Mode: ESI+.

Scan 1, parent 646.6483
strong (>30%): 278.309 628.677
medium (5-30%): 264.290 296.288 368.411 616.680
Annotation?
Ion formula C43H84NO2+; adduct and structure open. This scan alone may not settle the call. Much of the strong signal is not assigned to this ion. Elutes at 1524 s.

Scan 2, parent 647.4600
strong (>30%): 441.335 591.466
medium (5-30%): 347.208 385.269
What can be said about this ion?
Ion formula probably C42H64O3P+. This scan alone may not settle the call. Elutes at 1469 s.

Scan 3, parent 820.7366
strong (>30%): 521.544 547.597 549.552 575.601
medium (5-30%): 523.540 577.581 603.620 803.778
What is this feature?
Ion formula probably C51H98NO6+. This scan alone may not settle the call. Much of the strong signal is not assigned to this ion. Elutes at 1618 s.

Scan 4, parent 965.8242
strong (>30%): 643.518 [C40H69NO5+•] 644.566 [C44H72N2O+•] 904.838 [C60H108N2O3+•] 905.760 [C59H101O6+ (loss of C2H8N2)] 947.786 948.781
medium (5-30%): 441.343 625.577 [C39H77O5+] 648.048 667.669 [C42H87N2O3+] 835.028 880.818 907.898 929.788
Which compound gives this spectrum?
Ion formula probably C61H109N2O6+. Another ion of the same compound would help confirm this. Elutes at 1642 s.

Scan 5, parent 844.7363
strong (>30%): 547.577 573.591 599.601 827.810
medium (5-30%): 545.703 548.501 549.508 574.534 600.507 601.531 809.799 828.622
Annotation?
Ion formula probably C53H98NO6+. Elutes at 1592 s.

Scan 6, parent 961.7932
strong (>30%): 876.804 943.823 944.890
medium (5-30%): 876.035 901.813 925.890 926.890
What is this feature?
Ion formula probably C61H105N2O6+. Another ion of the same compound would help confirm this. Much of the strong signal is not assigned to this ion. Elutes at 1595 s.

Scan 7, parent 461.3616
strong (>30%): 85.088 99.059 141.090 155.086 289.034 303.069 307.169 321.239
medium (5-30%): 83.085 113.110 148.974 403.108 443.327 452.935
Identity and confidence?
Ion formula C29H49O4+; adduct and structure open. This scan alone may not settle the call. Much of the strong signal is not assigned to this ion. Elutes at 1557 s.

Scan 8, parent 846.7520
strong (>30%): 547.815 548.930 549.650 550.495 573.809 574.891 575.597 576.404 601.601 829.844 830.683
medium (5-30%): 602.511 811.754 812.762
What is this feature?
Ion formula probably C53H100NO6+. Much of the strong signal is not assigned to this ion. Elutes at 1618 s.

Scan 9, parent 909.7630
strong (>30%): 824.711 [C53H94NO5+ (loss of C4H7NO)]
medium (5-30%): 563.590 [C37H75N2O+] 849.775 851.753 [C56H99O5+ (loss of CH2N2O)] 892.013 892.737 [C57H98NO6+ (loss of NH3)]
weak (<5%): 605.521
Which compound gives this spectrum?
Ion formula probably C57H101N2O6+. Another ion of the same compound would help confirm this. Elutes at 1587 s.

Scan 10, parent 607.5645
strong (>30%): 95.085 [C7H11+] 607.567 [C39H75O4+ (precursor)]
medium (5-30%): 97.101 [C7H13+] 109.101 [C8H13+] 111.117 [C8H15+] 123.117 [C9H15+] 137.133 [C10H17+] 267.269 [C18H35O+]
weak (<5%): 96.089 125.133 [C9H17+] 151.148 [C11H19+] 165.164 [C12H21+] 249.258 [C18H33+] 268.272
Identity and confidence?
Ion formula C39H75O4+; adduct and structure open. Class: Glycerolipids. Elutes at 1490 s.

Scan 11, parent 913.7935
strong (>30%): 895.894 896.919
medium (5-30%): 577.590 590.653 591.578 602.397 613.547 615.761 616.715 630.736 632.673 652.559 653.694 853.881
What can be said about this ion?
Ion formula probably C57H105N2O6+. Another ion of the same compound would help confirm this. Elutes at 1623 s.

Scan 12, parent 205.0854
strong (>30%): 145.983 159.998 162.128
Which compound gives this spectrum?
Ion formula probably C12H13O3+. This scan alone may not settle the call. Elutes at 1516 s.

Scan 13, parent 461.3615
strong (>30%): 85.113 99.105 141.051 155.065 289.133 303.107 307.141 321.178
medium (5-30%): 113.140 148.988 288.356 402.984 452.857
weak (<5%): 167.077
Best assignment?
Ion formula C29H49O4+; adduct and structure open. This scan alone may not settle the call. Much of the strong signal is not assigned to this ion. Elutes at 1537 s.

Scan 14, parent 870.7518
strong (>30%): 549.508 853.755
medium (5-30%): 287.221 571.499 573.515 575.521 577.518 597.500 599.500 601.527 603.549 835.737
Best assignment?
Ion formula probably C55H100NO6+. Elutes at 1615 s.

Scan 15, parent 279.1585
strong (>30%): 149.023 [C8H5O3+]
medium (5-30%): 262.180
Best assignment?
Ion C16H23O4+, likely [M+H]+ of C16H22O4; structure open. Class: Benzene and substituted derivatives. Elutes at 1496 s.
Chance of each structure for C16H22O4 [M+H]+: Dibutyl phthalate, CCCCOC(=O)c1ccccc1C(=O)OCCCC 0.30; Diisobutyl phthalate, CC(C)COC(=O)c1ccccc1C(=O)OCC(C)C 0.11; MEHP, CCCCC(CC)COC(=O)c1ccccc1C(=O)O 0.07; Octyl hydrogen phthalate, CCCCCCCCOC(=O)c1ccccc1C(=O)O 0.05; not listed 0.47

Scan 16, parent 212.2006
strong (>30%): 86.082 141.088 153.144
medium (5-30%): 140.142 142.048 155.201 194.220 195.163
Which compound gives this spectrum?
Ion formula probably C13H26NO+. Much of the strong signal is not assigned to this ion. Elutes at 1555 s.

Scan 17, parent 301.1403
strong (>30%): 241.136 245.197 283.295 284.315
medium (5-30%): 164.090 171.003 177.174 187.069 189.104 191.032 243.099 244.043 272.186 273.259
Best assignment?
Ion formula C16H22NaO4+; adduct and structure open. Another ion of the same compound would help confirm this. Elutes at 1485 s.

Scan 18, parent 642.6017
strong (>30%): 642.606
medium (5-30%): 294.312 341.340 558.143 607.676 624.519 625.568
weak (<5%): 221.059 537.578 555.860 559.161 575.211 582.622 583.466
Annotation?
Ion formula probably C39H80NO5+. Elutes at 1498 s.

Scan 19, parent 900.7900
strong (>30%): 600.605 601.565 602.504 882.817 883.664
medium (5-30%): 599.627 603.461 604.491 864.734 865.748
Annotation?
Ion formula probably C57H104NO6+. The selected precursor is its M+2 isotope peak. Elutes at 1626 s.

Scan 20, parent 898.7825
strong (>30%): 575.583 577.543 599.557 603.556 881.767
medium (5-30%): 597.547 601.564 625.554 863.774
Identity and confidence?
Ion formula probably C57H104NO6+. Elutes at 1638 s.

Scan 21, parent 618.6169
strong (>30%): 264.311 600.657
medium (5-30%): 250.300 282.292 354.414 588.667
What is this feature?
Ion formula C41H80NO2+; adduct and structure open. This scan alone may not settle the call. Much of the strong signal is not assigned to this ion. Elutes at 1487 s.

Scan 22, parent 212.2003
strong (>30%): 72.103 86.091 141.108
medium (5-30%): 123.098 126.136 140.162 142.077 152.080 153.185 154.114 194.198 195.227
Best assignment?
Ion formula probably C13H26NO+. Much of the strong signal is not assigned to this ion. Elutes at 1516 s.

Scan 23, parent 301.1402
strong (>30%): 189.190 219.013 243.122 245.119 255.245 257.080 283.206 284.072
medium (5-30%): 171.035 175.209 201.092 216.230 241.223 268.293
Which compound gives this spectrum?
Ion formula probably C16H22NaO4+. This scan alone may not settle the call. Elutes at 1541 s.

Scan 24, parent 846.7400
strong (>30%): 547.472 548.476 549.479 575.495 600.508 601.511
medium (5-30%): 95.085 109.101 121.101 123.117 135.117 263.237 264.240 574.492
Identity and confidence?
Ion formula probably C53H98NO6+. The selected precursor is its M+2 isotope peak. Elutes at 1593 s.

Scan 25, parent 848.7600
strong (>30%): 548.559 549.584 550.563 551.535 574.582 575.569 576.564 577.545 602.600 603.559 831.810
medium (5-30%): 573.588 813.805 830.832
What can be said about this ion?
Ion formula probably C53H100NO6+. The selected precursor is its M+2 isotope peak. Elutes at 1620 s.

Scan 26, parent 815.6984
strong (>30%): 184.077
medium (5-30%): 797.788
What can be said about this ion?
Ion formula C47H96N2O6P+; adduct and structure open. Elutes at 1484 s.

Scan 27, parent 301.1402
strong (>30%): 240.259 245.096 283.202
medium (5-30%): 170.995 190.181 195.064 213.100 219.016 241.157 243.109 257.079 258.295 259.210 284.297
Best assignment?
Ion formula probably C16H22NaO4+. Elutes at 1574 s.

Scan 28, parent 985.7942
strong (>30%): 900.732 925.774 [C61H101N2O4+ (loss of C2H4O2)] 927.762
Identity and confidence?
Ion formula probably C63H105N2O6+. Another ion of the same compound would help confirm this. Elutes at 1589 s.

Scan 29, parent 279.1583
strong (>30%): 149.023 [C8H5O3+]
weak (<5%): 262.180
What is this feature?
Ion C16H23O4+, likely [M+H]+ of C16H22O4; structure open. Class: Benzene and substituted derivatives. Elutes at 1539 s.
Chance of each structure for C16H22O4 [M+H]+: Dibutyl phthalate, CCCCOC(=O)c1ccccc1C(=O)OCCCC 0.30; Diisobutyl phthalate, CC(C)COC(=O)c1ccccc1C(=O)OCC(C)C 0.11; MEHP, CCCCC(CC)COC(=O)c1ccccc1C(=O)O 0.07; Octyl hydrogen phthalate, CCCCCCCCOC(=O)c1ccccc1C(=O)O 0.05; not listed 0.47

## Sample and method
Species: Homo sapiens
Mass spectrometer: LTQ Velos ETD
Study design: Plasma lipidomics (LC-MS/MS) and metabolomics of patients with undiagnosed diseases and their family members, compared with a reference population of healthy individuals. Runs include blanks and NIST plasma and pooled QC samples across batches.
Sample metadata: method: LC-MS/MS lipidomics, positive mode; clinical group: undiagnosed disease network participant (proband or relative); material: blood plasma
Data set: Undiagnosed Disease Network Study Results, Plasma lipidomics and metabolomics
